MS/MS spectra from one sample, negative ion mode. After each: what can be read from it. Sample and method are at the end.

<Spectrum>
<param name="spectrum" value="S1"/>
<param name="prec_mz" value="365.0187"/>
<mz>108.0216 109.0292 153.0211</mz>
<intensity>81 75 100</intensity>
<ann>"C6H4O2-•" "C6H5O2-" ""</ann>
</Spectrum>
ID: Ion C12H13O11S-, likely [M-H]- of C12H14O11S; structure open. A better scan would help confirm this. It comes off at 90 s. CE 30.

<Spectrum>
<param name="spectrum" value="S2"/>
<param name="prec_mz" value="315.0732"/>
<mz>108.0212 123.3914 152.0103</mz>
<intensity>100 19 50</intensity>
<ann>"C6H4O2-•" "" "C7H4O4-•"</ann>
</Spectrum>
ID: Likely gentisic acid 5-O-beta-glucoside, O=C(O)c1cc(OC2OC(CO)C(O)C(O)C2O)ccc1O or a close isomer (C13H16O9, [M-H]-). It comes off at 63 s. CE 30.
Chance of each structure for C13H16O9 [M-H]-: gentisic acid 5-O-beta-glucoside, O=C(O)c1cc(OC2OC(CO)C(O)C(O)C2O)ccc1O: 0.18 | 2,5-dihydroxybenzoic acid 2-O-glucoside, O=C(O)c1cc(O)ccc1OC1OC(CO)C(O)C(O)C1O: 0.04 | other: 0.78

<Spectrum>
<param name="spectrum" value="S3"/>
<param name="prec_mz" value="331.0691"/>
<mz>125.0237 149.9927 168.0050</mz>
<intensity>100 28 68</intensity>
<ann>"C6H5O3-" "" ""</ann>
</Spectrum>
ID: Ion C13H15O10-, likely [M-H]- of C13H16O10; structure open. A better scan would help confirm this. It comes off at 63 s. CE 30.
Chance of each structure for C13H16O10 [M-H]-: 4-Glucogallic acid, O=C(O)c1cc(O)c(OC2OC(CO)C(O)C(O)C2O)c(O)c1: 0.33 | 3-Glucogallic acid, O=C(O)c1cc(O)c(O)c(OC2OC(CO)C(O)C(O)C2O)c1: 0.10 | O=C(O)c1c(O)cc(O)cc1OC1OC(CO)C(O)C(O)C1O: 0.03 | other: 0.54

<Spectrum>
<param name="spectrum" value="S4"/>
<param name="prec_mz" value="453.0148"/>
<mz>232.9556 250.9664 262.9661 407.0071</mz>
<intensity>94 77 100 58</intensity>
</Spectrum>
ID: Reads as inorganic or metal-containing ion. It comes off at 90 s. CE 30.

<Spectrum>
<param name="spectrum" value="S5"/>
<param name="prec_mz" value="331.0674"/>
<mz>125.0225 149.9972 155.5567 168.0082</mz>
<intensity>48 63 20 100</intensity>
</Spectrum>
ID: Composition C13H15O10-; not identified further. A better scan would help confirm this. Much of the strong signal is not assigned to this ion. It comes off at 54 s. CE 30.

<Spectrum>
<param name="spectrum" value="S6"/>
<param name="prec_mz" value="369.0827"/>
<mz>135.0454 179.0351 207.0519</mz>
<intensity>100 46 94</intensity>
<ann>"C8H7O2-" "C9H7O4-" "C7H11O7-"</ann>
</Spectrum>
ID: Ion C16H17O10-, likely [M-H]- of C16H18O10; structure open. It comes off at 79 s. CE 30.
Chance of each structure for C16H18O10 [M-H]-: O=C(C=Cc1ccc(O)c(O)c1)OC1CC(O)(C(=O)O)C(O)C(O)C1O: 0.21 | O=C(C=Cc1ccc(O)c(O)c1)OC1C(O)C(O)CC(O)(C(=O)O)C1O (in silico): 0.09 | other: 0.70

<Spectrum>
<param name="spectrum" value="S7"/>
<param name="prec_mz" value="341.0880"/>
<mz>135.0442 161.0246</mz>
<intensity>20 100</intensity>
<ann>"C8H7O2-" "C9H5O3-"</ann>
</Spectrum>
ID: Ion C15H17O9-, likely [M-H]- of C15H18O9; structure open. Likely class: Cinnamic acids and derivatives. It comes off at 82 s. CE 30.
Chance of each structure for C15H18O9 [M-H]-: Caffeic acid hexoside, O=C(C=Cc1ccc(O)c(O)c1)OC1OC(CO)C(O)C(O)C1O: 0.11 | O=CC(OC(=O)C=Cc1ccc(O)c(O)c1)C(O)C(O)C(O)CO: 0.04 | other: 0.85

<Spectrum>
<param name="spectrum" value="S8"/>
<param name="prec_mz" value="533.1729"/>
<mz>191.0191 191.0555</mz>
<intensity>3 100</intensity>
<ann>"" "C7H11O6-"</ann>
</Spectrum>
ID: Ion formula probably C19H33O17-. It comes off at 46 s. CE 30.

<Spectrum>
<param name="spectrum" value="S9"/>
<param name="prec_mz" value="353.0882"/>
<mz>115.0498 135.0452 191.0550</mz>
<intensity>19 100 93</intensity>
<ann>"" "C8H7O2-" "C7H11O6-"</ann>
</Spectrum>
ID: Chlorogenic Acid, O=C(C=Cc1ccc(O)c(O)c1)OC1CC(O)(C(=O)O)CC(O)C1O or a close isomer (C16H18O9, [M-H]-). It comes off at 72 s. CE 30.
Chance of each structure for C16H18O9 [M-H]-: Chlorogenic Acid, O=C(C=Cc1ccc(O)c(O)c1)OC1CC(O)(C(=O)O)CC(O)C1O: 0.37 | Cryptochlorogenic acid, O=C(C=Cc1ccc(O)c(O)c1)OC1C(O)CC(O)(C(=O)O)CC1O: 0.12 | other: 0.51

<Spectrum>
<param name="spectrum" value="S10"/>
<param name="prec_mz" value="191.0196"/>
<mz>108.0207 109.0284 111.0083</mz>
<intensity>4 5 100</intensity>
<ann>"" "" "C5H3O3- (loss of CH4O4)"</ann>
</Spectrum>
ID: Tentatively Citric acid, O=C(O)CC(O)(CC(=O)O)C(=O)O or a related isomer (C6H8O7, [M-H]-). It comes off at 47 s. CE 30.
Chance of each structure for C6H8O7 [M-H]-: Citric acid, O=C(O)CC(O)(CC(=O)O)C(=O)O: 0.48 | Glucaro-1,4-lactone, O=C1OC(C(O)C(=O)O)C(O)C1O: 0.10 | Isocitric acid, O=C(O)CC(C(=O)O)C(O)C(=O)O: 0.04 | other: 0.38

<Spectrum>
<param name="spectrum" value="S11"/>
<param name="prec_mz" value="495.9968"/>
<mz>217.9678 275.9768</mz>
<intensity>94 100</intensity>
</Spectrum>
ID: Reads as inorganic or metal-containing ion. A better scan would help confirm this. It comes off at 80 s. CE 30.

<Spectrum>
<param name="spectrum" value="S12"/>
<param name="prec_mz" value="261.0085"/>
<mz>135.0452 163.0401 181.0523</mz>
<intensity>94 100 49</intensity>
<ann>"C8H7O2-" "C9H7O3- (loss of H2O4S)" ""</ann>
</Spectrum>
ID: Ion C9H9O7S-, likely [M-H]- of C9H10O7S; structure open. It comes off at 68 s. CE 30.
Chance of each structure for C9H10O7S [M-H]-: Tichocarpol A, O=C(O)C(Cc1ccc(O)cc1)OS(=O)(=O)O: 0.37 | other: 0.63

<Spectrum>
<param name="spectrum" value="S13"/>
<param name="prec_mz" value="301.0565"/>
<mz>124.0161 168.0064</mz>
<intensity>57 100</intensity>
<ann>"C6H4O3-•" "C7H4O5-•"</ann>
</Spectrum>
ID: Ion C12H13O9-, likely [M-H]- of C12H14O9; structure open. A better scan would help confirm this. It comes off at 69 s. CE 30.

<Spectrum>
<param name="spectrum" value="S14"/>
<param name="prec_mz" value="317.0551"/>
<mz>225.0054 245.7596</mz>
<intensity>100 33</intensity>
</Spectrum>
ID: Ion formula probably C9H17O10S-. A better scan would help confirm this. It comes off at 64 s. CE 30.

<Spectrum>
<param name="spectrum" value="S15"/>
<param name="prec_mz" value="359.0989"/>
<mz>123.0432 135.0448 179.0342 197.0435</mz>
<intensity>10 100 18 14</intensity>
<ann>"" "C8H7O2-" "C9H7O4-" ""</ann>
</Spectrum>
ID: Tentatively O=C(O)C(O)Cc1ccc(OC2OC(CO)C(O)C(O)C2O)c(O)c1 or a related isomer (C15H20O10, [M-H]-). It comes off at 59 s. CE 30.

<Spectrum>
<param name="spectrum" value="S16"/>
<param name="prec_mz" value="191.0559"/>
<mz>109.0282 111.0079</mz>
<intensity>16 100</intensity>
<ann>"" "C5H3O3- (loss of C2H8O3)"</ann>
</Spectrum>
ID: Tentatively Quinic acid, O=C(O)C1(O)CC(O)C(O)C(O)C1 (C7H12O6, [M-H]-). The spectrum may be mixed. It comes off at 56 s. CE 30.
Chance of each structure for C7H12O6 [M-H]-: Quinic acid, O=C(O)C1(O)CC(O)C(O)C(O)C1: 0.56 | other: 0.44

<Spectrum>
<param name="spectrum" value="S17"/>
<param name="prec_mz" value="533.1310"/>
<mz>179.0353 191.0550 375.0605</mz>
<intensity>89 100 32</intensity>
<ann>"C9H7O4-" "C7H11O6-" ""</ann>
</Spectrum>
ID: Ion formula probably C25H25O13-. It comes off at 87 s. CE 30.

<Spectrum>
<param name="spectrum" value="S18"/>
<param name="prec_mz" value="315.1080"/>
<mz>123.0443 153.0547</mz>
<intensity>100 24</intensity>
<ann>"C7H7O2-" "C8H9O3-"</ann>
</Spectrum>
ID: Tentatively Cimidahurinine, OCCc1ccc(O)c(OC2OC(CO)C(O)C(O)C2O)c1 or a related isomer (C14H20O8, [M-H]-). Likely class: Organooxygen compounds. It comes off at 86 s. CE 30.
Chance of each structure for C14H20O8 [M-H]-: 2-Hydroxy-4-(2-hydroxyethyl)phenyl-beta-D-glucopyranoside, OCCc1ccc(OC2OC(CO)C(O)C(O)C2O)c(O)c1: 0.10 | Cimidahurinine, OCCc1ccc(O)c(OC2OC(CO)C(O)C(O)C2O)c1: 0.05 | other: 0.85

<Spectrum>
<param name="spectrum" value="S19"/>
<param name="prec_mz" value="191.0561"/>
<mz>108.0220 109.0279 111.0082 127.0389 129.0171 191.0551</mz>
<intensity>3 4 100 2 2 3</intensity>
<ann>"" "" "C5H3O3- (loss of C2H8O3)" "" "" "C7H11O6- precursor"</ann>
</Spectrum>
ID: Tentatively Quinic acid, O=C(O)C1(O)CC(O)C(O)C(O)C1 or a related isomer (C7H12O6, [M-H]-). The spectrum may be mixed. It comes off at 46 s. CE 30.
Chance of each structure for C7H12O6 [M-H]-: Quinic acid, O=C(O)C1(O)CC(O)C(O)C(O)C1: 0.28 | other: 0.72

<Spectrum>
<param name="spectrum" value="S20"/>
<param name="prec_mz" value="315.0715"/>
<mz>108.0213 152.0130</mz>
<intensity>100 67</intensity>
<ann>"C6H4O2-•" ""</ann>
</Spectrum>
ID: Likely gentisic acid 5-O-beta-glucoside, O=C(O)c1cc(OC2OC(CO)C(O)C(O)C2O)ccc1O or a close isomer (C13H16O9, [M-H]-). It comes off at 65 s. CE 30.
Chance of each structure for C13H16O9 [M-H]-: gentisic acid 5-O-beta-glucoside, O=C(O)c1cc(OC2OC(CO)C(O)C(O)C2O)ccc1O: 0.18 | 2,5-dihydroxybenzoic acid 2-O-glucoside, O=C(O)c1cc(O)ccc1OC1OC(CO)C(O)C(O)C1O: 0.04 | other: 0.78

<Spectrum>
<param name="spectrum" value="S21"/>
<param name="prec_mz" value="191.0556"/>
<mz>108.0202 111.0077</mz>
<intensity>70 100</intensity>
<ann>"" "C5H3O3- (loss of C2H8O3)"</ann>
</Spectrum>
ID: Ion C7H11O6-, likely [M-H]- of C7H12O6; structure open. A better scan would help confirm this. It comes off at 77 s. CE 30.
Chance of each structure for C7H12O6 [M-H]-: Quinic acid, O=C(O)C1(O)CC(O)C(O)C(O)C1: 0.37 | 2,3,4,5-tetrahydroxycyclohexane-1-carboxylic acid, O=C(O)C1CC(O)C(O)C(O)C1O: 0.08 | other: 0.55

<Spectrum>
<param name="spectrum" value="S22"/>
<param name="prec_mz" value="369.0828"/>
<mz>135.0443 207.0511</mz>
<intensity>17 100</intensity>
<ann>"C8H7O2-" "C7H11O7-"</ann>
</Spectrum>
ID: Ion C16H17O10-, likely [M-H]- of C16H18O10; structure open. It comes off at 48 s. CE 30.
Chance of each structure for C16H18O10 [M-H]-: O=C(C=Cc1ccc(O)c(O)c1)OC1CC(O)(C(=O)O)C(O)C(O)C1O: 0.21 | O=C(C=Cc1ccc(O)c(O)c1)OC1C(O)C(O)CC(O)(C(=O)O)C1O (in silico): 0.09 | other: 0.70

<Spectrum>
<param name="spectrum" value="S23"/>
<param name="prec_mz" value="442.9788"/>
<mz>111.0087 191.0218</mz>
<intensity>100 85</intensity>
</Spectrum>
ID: Reads as inorganic or metal-containing ion. A better scan would help confirm this. It comes off at 53 s. CE 30.

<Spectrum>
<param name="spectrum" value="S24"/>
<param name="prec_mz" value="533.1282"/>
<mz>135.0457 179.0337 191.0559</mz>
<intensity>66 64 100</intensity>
<ann>"C8H7O2-" "C9H7O4-" "C7H11O6-"</ann>
</Spectrum>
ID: Ion C25H25O13-, likely [M-H]- of C25H26O13; structure open. Likely class: Organooxygen compounds. It comes off at 88 s. CE 30.

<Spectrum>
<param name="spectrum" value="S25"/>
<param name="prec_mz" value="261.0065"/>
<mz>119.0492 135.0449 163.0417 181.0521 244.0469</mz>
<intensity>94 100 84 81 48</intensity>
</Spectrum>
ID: Ion formula probably C9H9O7S-. A better scan would help confirm this. It comes off at 67 s. CE 30.

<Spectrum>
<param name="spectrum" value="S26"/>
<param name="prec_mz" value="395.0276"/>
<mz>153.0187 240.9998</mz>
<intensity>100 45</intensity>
<ann>"C7H5O4-" "C9H5O8-"</ann>
</Spectrum>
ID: Composition C13H15O12S-; not identified further. It comes off at 67 s. CE 30.

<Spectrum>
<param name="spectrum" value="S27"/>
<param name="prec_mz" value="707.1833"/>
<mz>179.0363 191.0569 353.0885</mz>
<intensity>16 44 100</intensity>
<ann>"" "C7H11O6-" "C16H17O9-"</ann>
</Spectrum>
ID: Composition C32H35O18-; not identified further. It comes off at 78 s. CE 30.

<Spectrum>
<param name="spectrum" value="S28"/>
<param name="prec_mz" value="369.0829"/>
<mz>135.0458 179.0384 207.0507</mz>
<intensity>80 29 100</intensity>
<ann>"C8H7O2-" "" "C7H11O7-"</ann>
</Spectrum>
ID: Ion C16H17O10-, likely [M-H]- of C16H18O10; structure open. It comes off at 58 s. CE 30.
Chance of each structure for C16H18O10 [M-H]-: O=C(C=Cc1ccc(O)c(O)c1)OC1CC(O)(C(=O)O)C(O)C(O)C1O: 0.21 | O=C(C=Cc1ccc(O)c(O)c1)OC1C(O)C(O)CC(O)(C(=O)O)C1O (in silico): 0.09 | other: 0.70

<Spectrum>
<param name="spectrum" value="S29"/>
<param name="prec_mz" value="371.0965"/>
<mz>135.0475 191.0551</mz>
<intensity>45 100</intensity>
<ann>"" "C7H11O6-"</ann>
</Spectrum>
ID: Ion C16H19O10-, likely [M-H]- of C16H20O10; structure open. Likely class: Organooxygen compounds. It comes off at 68 s. CE 30.
Chance of each structure for C16H20O10 [M-H]-: O=C(CC(O)c1ccc(O)c(O)c1)OC1CC(O)(C(=O)O)CC(O)C1O: 0.25 | O=C(O)C(Cc1ccc(O)c(O)c1)OC1CC(O)(C(=O)O)CC(O)C1O: 0.03 | other: 0.72

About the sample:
Species: Ipomoea batatas
Instrument: Shimadzu LCMS-9030
Material: leaves
Extract: 80% methanol
Method: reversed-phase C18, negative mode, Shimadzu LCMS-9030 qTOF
Strain: Jane
Sample: chromatography: Reversed phase; Shim pack Velox C18 (100 x 2.1 mm, 2.7 um); sample source: leaves Biological Replication
Title: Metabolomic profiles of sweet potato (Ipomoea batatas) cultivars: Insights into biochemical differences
